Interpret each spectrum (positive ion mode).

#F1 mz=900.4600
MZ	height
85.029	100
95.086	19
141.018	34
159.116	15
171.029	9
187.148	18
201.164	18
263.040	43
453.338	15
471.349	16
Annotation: Low-mass fragments fit 95.086 C7H11+, 85.029 C4H5O2+. It comes off at 257 s.

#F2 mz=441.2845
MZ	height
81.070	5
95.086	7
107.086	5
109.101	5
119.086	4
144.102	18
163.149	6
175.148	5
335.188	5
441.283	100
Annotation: Low-mass fragments fit 163.149 C12H19+, 119.086 C9H11+, 109.101 C8H13+, 107.086 C8H11+, 95.086 C7H11+, 81.070 C6H9+. It comes off at 254 s.

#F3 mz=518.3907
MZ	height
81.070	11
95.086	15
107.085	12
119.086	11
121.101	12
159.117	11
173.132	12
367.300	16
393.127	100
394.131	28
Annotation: Low-mass fragments fit 159.117 C12H15+, 119.086 C9H11+, 107.085 C8H11+, 95.086 C7H11+, 81.070 C6H9+. It comes off at 255 s.

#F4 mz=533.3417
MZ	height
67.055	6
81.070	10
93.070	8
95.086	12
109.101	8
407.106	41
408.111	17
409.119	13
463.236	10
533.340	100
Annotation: Low-mass fragments fit 109.101 C8H13+, 95.086 C7H11+, 93.070 C7H9+, 81.070 C6H9+, 67.055 C5H7+. It comes off at 257 s.

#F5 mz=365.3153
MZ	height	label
70.065	34	C4H8N+
72.081	100	C4H10N+
105.070	11	C8H9+
119.086	12	C9H11+
133.101	10	C10H13+
217.195	10	C16H25+
330.279	59	C22H36NO+ (H2O + NH3 lost)
331.282	18
347.306	71	C22H39N2O+ (H2O lost)
348.310	20
Annotation: A weak lead: FA 18:3;O amide of putrescine, C22H40N2O2, [M+H]+. It comes off at 255 s.

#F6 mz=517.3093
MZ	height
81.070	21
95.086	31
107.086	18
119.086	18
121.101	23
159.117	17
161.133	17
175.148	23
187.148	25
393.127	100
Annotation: Low-mass fragments fit 161.133 C12H17+, 159.117 C12H15+, 119.086 C9H11+, 107.086 C8H11+, 95.086 C7H11+, 81.070 C6H9+. It comes off at 257 s.

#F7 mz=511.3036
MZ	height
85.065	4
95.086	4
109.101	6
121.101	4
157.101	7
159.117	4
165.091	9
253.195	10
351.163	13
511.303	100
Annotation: Candidate ion formulas, none certain: C24H48O9P+ 0.29. Low-mass fragments fit 159.117 C12H15+, 157.101 C12H13+, 109.101 C8H13+, 95.086 C7H11+. It comes off at 254 s.

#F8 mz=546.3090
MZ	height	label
95.086	7	C7H11+
159.117	8	C12H15+
229.159	13	C16H21O+
243.174	8	C17H23O+
269.190	9	C19H25O+
377.285	7	C24H41OS+
395.295	34	C24H43O2S+
396.298	12
413.305	100	C24H45O3S+
414.309	32
Annotation: Tentative composition C27H48NO8S+. It comes off at 254 s.

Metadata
Organism: Mus musculus
Mass spectrometer: Q Exactive
Preparation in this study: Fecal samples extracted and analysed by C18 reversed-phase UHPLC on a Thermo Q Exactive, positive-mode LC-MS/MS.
Sample: method: C18 RP UHPLC, Q Exactive, positive mode; latitude and longitude as deposited: 42.06 N, 87.67 W; medium: regular chow diet; strain: C57BL/6N; time: day 4 of sleep disruption; material: feces; treatment: control (no sleep disruption)
Data set: ONR MouseStudy
